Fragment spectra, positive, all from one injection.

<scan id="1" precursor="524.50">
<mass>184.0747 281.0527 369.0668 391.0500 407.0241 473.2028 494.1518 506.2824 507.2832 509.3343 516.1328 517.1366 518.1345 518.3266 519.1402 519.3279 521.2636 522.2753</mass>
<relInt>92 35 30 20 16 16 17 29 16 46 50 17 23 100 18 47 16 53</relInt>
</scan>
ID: Likely siloxane background ion. A better scan would help confirm this. Confidence 0.93. Elutes at 15.9 min.

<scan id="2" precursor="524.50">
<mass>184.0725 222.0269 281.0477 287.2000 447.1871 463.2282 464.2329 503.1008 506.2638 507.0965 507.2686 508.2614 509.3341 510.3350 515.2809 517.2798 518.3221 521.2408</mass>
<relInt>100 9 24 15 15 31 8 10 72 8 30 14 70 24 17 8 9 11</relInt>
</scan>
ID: Likely siloxane background ion. A better scan would help confirm this. Confidence 0.93. Elutes at 15.8 min.

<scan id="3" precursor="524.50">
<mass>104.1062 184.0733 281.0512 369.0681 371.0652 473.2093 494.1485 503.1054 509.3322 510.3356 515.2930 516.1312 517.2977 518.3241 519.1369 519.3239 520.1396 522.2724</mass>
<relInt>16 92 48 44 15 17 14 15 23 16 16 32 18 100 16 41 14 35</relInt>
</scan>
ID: Likely siloxane background ion. A better scan would help confirm this. Confidence 0.93. Elutes at 16.0 min.

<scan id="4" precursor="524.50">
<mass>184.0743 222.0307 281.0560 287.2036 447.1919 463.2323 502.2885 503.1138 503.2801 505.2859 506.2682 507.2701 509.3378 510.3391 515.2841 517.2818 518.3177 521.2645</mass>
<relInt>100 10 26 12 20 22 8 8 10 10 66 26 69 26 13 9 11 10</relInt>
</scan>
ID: Likely siloxane background ion. A better scan would help confirm this. Confidence 0.93. Elutes at 15.8 min.

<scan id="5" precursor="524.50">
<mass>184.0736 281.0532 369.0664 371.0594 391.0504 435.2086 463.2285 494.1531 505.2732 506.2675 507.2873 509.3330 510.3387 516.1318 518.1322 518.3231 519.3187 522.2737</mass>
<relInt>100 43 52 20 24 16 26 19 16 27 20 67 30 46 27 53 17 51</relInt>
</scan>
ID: Likely siloxane background ion. A better scan would help confirm this. Confidence 0.93. Elutes at 15.9 min.

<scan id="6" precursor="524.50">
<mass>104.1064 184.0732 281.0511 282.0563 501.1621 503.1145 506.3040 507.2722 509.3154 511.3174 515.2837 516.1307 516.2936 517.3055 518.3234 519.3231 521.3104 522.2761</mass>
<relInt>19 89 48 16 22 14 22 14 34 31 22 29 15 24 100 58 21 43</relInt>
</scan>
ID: Likely siloxane background ion. A better scan would help confirm this. Confidence 0.93. Elutes at 16.1 min.

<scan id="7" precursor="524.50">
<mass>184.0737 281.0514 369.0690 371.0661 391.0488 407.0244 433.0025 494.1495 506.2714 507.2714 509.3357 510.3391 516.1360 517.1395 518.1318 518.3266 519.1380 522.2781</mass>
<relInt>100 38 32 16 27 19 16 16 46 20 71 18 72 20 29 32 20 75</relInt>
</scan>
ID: Likely siloxane background ion. A better scan would help confirm this. Confidence 0.93. Elutes at 15.9 min.

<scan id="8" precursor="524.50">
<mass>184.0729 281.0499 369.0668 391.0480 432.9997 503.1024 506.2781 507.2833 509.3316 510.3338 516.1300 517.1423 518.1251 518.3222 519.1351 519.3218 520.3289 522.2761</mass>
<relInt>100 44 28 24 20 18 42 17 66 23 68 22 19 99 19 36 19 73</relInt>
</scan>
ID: Likely siloxane background ion. A better scan would help confirm this. Confidence 0.93. Elutes at 15.9 min.

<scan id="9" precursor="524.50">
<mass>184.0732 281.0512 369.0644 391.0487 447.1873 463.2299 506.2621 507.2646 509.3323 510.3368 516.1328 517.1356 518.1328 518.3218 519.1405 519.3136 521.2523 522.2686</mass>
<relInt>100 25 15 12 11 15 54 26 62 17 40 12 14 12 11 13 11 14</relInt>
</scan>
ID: Likely siloxane background ion. A better scan would help confirm this. Confidence 0.93. Elutes at 15.8 min.

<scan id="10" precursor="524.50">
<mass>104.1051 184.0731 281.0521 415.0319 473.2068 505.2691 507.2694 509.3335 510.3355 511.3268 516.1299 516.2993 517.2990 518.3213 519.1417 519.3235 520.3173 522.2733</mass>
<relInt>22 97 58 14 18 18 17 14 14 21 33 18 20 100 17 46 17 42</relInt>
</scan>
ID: Likely siloxane background ion. A better scan would help confirm this. Confidence 0.93. Elutes at 16.0 min.

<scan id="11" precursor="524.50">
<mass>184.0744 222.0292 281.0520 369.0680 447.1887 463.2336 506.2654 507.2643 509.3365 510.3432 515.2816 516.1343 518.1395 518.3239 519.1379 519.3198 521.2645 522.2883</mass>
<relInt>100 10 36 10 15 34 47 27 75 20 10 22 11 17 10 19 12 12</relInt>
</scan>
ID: Likely siloxane background ion. A better scan would help confirm this. Confidence 0.93. Elutes at 15.8 min.

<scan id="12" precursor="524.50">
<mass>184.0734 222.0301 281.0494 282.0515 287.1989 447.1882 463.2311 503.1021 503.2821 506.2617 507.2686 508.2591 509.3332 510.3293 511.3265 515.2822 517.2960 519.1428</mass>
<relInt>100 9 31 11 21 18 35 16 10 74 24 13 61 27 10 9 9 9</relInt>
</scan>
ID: Likely siloxane background ion. A better scan would help confirm this. Confidence 0.93. Elutes at 15.8 min.

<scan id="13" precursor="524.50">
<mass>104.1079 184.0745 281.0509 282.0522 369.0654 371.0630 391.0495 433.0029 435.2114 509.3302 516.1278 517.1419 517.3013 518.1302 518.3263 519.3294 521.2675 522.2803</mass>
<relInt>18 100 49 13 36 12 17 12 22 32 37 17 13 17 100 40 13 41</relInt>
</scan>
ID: Likely siloxane background ion. A better scan would help confirm this. Confidence 0.93. Elutes at 16.0 min.

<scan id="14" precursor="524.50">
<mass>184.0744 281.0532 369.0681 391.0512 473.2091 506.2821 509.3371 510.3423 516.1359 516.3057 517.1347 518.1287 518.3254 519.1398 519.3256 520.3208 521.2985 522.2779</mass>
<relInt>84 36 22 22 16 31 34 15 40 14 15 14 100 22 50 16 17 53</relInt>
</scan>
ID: Likely siloxane background ion. A better scan would help confirm this. Confidence 0.93. Elutes at 15.9 min.

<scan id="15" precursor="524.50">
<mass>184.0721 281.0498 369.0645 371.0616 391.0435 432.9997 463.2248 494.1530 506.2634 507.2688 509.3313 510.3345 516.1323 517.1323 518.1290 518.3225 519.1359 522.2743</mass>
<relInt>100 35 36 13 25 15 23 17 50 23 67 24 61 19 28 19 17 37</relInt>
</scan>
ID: Likely siloxane background ion. A better scan would help confirm this. Confidence 0.93. Elutes at 15.9 min.

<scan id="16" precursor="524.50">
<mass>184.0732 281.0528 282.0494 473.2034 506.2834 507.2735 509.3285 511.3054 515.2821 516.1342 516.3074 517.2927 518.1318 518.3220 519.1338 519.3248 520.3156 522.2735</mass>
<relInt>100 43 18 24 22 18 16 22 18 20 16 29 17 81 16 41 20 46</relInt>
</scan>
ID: Likely siloxane background ion. A better scan would help confirm this. Confidence 0.93. Elutes at 16.0 min.

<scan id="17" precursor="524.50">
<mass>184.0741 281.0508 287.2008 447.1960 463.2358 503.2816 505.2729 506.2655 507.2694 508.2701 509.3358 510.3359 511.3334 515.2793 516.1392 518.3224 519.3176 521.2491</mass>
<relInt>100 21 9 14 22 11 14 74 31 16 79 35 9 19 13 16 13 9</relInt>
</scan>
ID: Likely siloxane background ion. A better scan would help confirm this. Confidence 0.93. Elutes at 15.8 min.

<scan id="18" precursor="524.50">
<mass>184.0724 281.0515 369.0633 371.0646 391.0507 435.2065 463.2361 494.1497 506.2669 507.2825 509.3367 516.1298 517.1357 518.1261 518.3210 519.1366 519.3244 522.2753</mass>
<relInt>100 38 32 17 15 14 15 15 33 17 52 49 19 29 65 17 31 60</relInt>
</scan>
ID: Likely siloxane background ion. A better scan would help confirm this. Confidence 0.93. Elutes at 15.9 min.

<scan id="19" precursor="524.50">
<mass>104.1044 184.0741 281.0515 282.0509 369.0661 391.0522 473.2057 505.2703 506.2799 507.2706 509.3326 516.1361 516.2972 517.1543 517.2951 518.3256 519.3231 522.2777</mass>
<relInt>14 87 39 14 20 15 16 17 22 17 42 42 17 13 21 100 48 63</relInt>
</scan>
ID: Likely siloxane background ion. A better scan would help confirm this. Confidence 0.93. Elutes at 16.0 min.

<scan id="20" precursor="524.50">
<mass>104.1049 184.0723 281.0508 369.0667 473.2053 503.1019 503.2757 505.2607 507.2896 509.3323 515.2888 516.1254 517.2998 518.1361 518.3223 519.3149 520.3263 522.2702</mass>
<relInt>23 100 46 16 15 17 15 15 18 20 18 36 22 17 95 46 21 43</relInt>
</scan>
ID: Likely siloxane background ion. A better scan would help confirm this. Confidence 0.93. Elutes at 16.0 min.

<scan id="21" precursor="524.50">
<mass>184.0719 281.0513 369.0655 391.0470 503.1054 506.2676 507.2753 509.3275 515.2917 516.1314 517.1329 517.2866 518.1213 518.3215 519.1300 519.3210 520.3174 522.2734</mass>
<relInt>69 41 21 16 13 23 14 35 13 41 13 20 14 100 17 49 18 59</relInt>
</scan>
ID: Likely siloxane background ion. A better scan would help confirm this. Confidence 0.93. Elutes at 16.0 min.

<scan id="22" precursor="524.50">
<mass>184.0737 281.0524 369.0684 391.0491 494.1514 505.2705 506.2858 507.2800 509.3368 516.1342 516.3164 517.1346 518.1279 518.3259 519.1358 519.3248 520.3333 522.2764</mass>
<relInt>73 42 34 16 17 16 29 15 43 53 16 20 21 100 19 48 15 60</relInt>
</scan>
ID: Likely siloxane background ion. A better scan would help confirm this. Confidence 0.93. Elutes at 16.0 min.

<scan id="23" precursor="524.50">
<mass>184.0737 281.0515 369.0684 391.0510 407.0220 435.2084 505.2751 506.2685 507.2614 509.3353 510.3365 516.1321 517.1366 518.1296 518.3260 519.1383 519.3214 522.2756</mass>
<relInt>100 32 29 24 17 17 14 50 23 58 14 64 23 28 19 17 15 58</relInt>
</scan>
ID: Likely siloxane background ion. A better scan would help confirm this. Confidence 0.93. Elutes at 15.9 min.

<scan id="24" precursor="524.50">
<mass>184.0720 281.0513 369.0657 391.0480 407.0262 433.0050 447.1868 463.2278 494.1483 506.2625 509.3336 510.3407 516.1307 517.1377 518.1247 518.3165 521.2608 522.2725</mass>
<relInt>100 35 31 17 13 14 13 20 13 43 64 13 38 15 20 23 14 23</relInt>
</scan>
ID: Likely siloxane background ion. A better scan would help confirm this. Confidence 0.93. Elutes at 15.9 min.

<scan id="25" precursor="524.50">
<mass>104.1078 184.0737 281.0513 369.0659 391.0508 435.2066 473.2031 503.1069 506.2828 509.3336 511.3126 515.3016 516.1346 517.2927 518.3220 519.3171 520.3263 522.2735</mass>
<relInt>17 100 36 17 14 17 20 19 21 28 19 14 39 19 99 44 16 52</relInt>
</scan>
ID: Likely siloxane background ion. A better scan would help confirm this. Confidence 0.93. Elutes at 16.0 min.

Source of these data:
Sample origin: Homo sapiens
Instrument: TripleTOF 5600+
Clinical group: NASH without carcinoma
Material: serum
Method: SWATH positive mode
Dataset: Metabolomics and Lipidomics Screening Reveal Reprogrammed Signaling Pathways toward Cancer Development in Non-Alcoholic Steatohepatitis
